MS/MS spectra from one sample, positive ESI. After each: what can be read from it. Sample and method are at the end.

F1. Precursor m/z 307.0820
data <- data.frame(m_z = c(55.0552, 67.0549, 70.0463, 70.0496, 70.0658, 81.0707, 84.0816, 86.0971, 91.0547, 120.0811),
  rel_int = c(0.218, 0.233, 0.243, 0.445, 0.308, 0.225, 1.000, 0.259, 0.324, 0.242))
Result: Ion formula probably C16H11N4O3+. The call may need more than this one scan. It comes off at 216 s.

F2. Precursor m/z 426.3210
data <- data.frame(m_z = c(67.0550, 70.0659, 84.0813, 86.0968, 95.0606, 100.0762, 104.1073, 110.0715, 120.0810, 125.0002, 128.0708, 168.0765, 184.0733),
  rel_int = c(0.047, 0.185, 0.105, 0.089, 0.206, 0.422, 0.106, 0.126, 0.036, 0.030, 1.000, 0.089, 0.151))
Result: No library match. No formula scored well. Small ions: 104.1073 C5H14NO+, 95.0606 C5H7N2+, 86.0968 C5H12N+, 84.0813 C5H10N+, 70.0659 C4H8N+. It comes off at 216 s.

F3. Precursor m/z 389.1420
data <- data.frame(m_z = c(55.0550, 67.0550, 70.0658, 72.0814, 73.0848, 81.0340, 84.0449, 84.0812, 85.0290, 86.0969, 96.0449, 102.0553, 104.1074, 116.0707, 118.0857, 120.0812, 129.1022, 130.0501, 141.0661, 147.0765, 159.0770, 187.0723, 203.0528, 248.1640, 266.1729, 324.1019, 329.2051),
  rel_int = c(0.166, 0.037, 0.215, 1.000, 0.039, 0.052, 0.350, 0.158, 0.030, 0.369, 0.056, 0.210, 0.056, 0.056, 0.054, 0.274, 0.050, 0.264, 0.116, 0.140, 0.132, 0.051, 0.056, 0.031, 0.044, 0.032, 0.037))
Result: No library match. No formula scored well. Small ions: 130.0501 C5H8NO3+, 120.0812 C8H10N+, 118.0857 C5H12NO2+, 116.0707 C5H10NO2+, 104.1074 C5H14NO+, 102.0553 C4H8NO2+, 86.0969 C5H12N+, 84.0812 C5H10N+, 84.0449 C4H6NO+, 72.0814 C4H10N+, 70.0658 C4H8N+, 55.0550 C4H7+. It comes off at 216 s.

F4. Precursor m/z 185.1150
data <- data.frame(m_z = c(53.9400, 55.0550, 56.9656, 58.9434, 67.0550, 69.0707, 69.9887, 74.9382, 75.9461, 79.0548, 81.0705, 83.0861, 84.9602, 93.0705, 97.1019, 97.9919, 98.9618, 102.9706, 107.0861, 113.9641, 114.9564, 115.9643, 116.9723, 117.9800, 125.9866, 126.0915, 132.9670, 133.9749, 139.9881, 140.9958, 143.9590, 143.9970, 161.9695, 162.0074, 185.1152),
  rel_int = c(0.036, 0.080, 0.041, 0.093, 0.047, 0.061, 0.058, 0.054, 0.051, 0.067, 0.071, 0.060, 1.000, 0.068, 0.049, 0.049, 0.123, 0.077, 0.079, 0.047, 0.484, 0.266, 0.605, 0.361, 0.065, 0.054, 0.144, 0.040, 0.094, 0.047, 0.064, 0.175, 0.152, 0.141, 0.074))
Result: Reads as inorganic or metal-containing ion. This scan alone may not settle the call. It comes off at 216 s.

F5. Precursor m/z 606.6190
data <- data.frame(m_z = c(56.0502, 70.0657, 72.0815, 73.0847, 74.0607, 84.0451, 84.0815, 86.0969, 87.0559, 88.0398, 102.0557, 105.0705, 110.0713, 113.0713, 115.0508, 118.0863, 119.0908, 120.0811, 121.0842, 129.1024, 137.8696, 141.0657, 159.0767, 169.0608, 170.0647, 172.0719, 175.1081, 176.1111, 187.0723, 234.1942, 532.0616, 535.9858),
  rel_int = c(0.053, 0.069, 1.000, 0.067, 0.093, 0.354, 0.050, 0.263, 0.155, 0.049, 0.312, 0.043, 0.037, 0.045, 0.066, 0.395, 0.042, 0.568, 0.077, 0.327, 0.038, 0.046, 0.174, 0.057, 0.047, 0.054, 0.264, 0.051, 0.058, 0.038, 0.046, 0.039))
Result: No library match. Ranked ion formulas (unconfirmed): C40H80NO2+ (57% of fragment height). Under C40H80NO2+: main product ions: 120.0811 C8H10N+, 118.0863 C5H12NO2+, 105.0705 C8H9+, 102.0557 C4H8NO2+, 88.0398 C3H6NO2+, 86.0969 C5H12N+, 84.0815 C5H10N+, 84.0451 C4H6NO+, 74.0607 C3H8NO+, 72.0815 C4H10N+, 70.0657 C4H8N+, 56.0502 C3H6N+. It comes off at 217 s.

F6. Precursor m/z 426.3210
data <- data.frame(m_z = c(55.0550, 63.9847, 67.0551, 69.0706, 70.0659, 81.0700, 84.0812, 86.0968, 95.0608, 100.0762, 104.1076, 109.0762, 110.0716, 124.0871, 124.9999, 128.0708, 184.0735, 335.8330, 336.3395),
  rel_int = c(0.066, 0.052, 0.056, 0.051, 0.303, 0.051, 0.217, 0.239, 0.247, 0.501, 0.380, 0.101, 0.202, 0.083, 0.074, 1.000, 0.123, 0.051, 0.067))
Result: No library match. No formula scored well. Small ions: 109.0762 C6H9N2+, 104.1076 C5H14NO+, 95.0608 C5H7N2+, 86.0968 C5H12N+, 84.0812 C5H10N+, 81.0700 C6H9+, 70.0659 C4H8N+, 69.0706 C5H9+, 67.0551 C5H7+, 55.0550 C4H7+. It comes off at 217 s.

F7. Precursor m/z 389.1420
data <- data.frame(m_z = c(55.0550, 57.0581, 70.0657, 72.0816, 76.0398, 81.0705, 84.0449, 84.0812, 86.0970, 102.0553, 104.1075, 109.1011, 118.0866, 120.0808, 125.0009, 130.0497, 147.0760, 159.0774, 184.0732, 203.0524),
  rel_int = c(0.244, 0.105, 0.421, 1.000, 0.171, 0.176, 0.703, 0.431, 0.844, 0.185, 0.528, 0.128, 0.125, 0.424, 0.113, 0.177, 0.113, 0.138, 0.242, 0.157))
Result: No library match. No formula scored well. Small ions: 147.0760 C5H11N2O3+, 118.0866 C5H12NO2+, 104.1075 C5H14NO+, 102.0553 C4H8NO2+, 86.0970 C5H12N+, 84.0812 C5H10N+, 84.0449 C4H6NO+, 81.0705 C6H9+, 76.0398 C2H6NO2+, 72.0816 C4H10N+, 70.0657 C4H8N+, 55.0550 C4H7+. It comes off at 218 s.

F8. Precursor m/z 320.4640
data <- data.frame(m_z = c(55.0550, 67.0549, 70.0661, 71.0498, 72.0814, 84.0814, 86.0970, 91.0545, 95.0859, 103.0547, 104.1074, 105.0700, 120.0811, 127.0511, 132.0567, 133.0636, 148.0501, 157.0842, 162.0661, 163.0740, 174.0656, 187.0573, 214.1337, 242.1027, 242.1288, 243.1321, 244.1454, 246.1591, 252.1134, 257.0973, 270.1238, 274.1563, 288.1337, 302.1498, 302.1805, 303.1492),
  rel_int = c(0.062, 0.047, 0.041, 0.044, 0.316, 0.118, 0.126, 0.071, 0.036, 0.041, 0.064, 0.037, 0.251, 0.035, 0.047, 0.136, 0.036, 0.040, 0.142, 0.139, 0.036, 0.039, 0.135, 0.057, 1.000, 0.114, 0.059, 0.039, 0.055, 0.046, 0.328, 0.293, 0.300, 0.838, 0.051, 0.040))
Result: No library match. No formula scored well. Small ions: 120.0811 C8H10N+, 104.1074 C5H14NO+, 91.0545 C7H7+, 86.0970 C5H12N+, 84.0814 C5H10N+, 72.0814 C4H10N+, 55.0550 C4H7+. It comes off at 218 s.

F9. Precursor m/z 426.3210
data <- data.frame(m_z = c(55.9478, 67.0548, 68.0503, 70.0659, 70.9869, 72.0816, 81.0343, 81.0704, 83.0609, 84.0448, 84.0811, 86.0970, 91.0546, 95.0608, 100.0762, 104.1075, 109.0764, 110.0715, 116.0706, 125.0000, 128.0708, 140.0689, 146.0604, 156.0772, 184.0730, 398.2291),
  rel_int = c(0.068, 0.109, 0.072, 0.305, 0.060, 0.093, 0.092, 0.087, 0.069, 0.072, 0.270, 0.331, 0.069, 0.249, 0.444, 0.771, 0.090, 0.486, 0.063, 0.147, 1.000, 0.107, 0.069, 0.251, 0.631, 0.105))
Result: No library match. No formula scored well. Small ions: 116.0706 C5H10NO2+, 109.0764 C6H9N2+, 104.1075 C5H14NO+, 95.0608 C5H7N2+, 91.0546 C7H7+, 86.0970 C5H12N+, 84.0811 C5H10N+, 84.0448 C4H6NO+, 83.0609 C4H7N2+, 81.0704 C6H9+, 72.0816 C4H10N+, 70.0659 C4H8N+, 68.0503 C4H6N+, 67.0548 C5H7+. It comes off at 219 s.

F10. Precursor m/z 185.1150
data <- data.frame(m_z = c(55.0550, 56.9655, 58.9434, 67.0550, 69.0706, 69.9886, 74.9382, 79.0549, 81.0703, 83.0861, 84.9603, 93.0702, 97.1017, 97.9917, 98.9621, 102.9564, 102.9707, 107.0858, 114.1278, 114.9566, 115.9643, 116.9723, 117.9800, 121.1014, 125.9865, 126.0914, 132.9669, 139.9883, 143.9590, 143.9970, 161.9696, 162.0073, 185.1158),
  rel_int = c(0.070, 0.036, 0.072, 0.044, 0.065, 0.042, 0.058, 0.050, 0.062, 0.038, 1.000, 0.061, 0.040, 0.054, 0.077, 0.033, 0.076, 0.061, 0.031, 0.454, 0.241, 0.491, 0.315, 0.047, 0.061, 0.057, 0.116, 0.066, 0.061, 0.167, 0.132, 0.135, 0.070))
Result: Reads as inorganic or metal-containing ion. This scan alone may not settle the call. It comes off at 219 s.

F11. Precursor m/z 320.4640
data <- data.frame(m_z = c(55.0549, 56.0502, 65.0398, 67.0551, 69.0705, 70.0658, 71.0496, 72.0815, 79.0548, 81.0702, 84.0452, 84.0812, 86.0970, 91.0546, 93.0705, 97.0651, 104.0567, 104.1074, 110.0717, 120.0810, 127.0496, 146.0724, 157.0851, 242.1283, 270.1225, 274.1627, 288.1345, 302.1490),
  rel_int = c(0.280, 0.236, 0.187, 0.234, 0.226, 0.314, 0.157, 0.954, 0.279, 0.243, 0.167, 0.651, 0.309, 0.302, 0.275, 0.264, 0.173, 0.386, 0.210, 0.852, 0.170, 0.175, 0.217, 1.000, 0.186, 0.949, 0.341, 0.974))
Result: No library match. No formula scored well. Small ions: 120.0810 C8H10N+, 104.1074 C5H14NO+, 93.0705 C7H9+, 91.0546 C7H7+, 86.0970 C5H12N+, 84.0812 C5H10N+, 84.0452 C4H6NO+, 81.0702 C6H9+, 79.0548 C6H7+, 72.0815 C4H10N+, 70.0658 C4H8N+, 69.0705 C5H9+, 67.0551 C5H7+, 65.0398 C5H5+, 56.0502 C3H6N+, 55.0549 C4H7+. It comes off at 220 s.

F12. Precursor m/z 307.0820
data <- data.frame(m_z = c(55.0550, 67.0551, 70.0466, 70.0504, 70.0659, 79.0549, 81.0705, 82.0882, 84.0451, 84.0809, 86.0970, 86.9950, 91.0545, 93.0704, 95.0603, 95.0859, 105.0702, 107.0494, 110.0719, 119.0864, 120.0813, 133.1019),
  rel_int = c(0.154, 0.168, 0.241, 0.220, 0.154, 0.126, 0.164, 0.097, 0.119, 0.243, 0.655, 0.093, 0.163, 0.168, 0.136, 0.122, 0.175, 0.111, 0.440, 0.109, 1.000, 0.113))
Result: Ion formula probably C16H11N4O3+. The call may need more than this one scan. It comes off at 220 s.

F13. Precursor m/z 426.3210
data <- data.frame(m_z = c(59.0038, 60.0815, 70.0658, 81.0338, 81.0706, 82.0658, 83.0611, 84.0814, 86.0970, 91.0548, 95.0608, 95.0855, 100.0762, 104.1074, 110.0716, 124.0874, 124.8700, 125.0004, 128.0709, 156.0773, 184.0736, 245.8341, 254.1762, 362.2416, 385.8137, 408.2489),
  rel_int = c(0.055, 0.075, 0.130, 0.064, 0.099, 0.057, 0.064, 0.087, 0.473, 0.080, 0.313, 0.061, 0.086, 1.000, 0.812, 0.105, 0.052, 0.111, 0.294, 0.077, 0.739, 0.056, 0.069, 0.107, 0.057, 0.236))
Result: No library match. No formula scored well. Small ions: 104.1074 C5H14NO+, 95.0608 C5H7N2+, 91.0548 C7H7+, 86.0970 C5H12N+, 84.0814 C5H10N+, 83.0611 C4H7N2+, 82.0658 C5H8N+, 81.0706 C6H9+, 70.0658 C4H8N+, 60.0815 C3H10N+. It comes off at 220 s.

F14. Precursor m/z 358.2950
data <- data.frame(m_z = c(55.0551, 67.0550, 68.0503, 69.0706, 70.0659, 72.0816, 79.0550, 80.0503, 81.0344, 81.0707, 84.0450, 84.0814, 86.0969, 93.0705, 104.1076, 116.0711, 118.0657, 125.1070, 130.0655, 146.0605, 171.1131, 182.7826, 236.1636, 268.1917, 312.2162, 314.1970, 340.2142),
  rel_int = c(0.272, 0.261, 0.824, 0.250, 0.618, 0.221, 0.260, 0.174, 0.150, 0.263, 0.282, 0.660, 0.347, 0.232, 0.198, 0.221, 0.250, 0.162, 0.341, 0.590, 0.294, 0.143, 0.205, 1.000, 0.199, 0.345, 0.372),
  assignment = c("C4H7+", "C5H7+", "C4H6N+", "C5H9+", "C4H8N+", "C4H10N+", "C6H7+", "C5H6N+", "C5H5O+", "C6H9+", "C4H6NO+", "C5H10N+", "C5H12N+", "C7H9+", "C5H14NO+", "C5H10NO2+", "C8H8N+", NA, "C9H8N+", NA, NA, NA, NA, NA, NA, NA, NA))
Result: Ion formula probably C20H40NO4+. This scan alone may not settle the call. It comes off at 221 s.

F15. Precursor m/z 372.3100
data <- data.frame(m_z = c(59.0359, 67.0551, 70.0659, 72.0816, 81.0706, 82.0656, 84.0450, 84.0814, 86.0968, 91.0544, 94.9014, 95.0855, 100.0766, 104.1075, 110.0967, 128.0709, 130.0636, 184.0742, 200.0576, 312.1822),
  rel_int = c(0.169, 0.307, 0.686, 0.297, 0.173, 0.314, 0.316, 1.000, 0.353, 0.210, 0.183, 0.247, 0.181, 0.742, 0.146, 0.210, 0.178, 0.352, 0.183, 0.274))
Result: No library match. Ranked ion formulas (unconfirmed): C21H42NO4+ (87% of fragment height). Under C21H42NO4+: main product ions: 95.0855 C7H11+, 91.0544 C7H7+, 81.0706 C6H9+, 67.0551 C5H7+. It comes off at 221 s.

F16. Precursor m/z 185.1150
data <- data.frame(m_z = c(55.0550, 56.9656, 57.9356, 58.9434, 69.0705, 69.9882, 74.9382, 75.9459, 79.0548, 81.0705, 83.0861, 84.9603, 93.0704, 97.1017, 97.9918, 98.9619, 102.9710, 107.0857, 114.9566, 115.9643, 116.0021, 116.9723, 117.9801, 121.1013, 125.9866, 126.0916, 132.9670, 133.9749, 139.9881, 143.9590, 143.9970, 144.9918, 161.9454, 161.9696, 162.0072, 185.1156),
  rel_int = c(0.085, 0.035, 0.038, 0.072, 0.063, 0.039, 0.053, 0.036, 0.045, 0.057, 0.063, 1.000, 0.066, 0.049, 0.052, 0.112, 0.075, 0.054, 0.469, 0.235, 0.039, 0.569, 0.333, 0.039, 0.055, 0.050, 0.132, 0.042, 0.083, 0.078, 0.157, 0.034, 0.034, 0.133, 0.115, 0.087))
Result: Reads as inorganic or metal-containing ion. This scan alone may not settle the call. It comes off at 221 s.

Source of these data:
Species: Papio
Acquired on: Q Exactive
Preparation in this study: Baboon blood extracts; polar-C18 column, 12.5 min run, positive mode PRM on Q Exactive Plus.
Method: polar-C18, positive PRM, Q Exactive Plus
Material: blood
Title: Massive UTEP BB Pos PRM 04192019
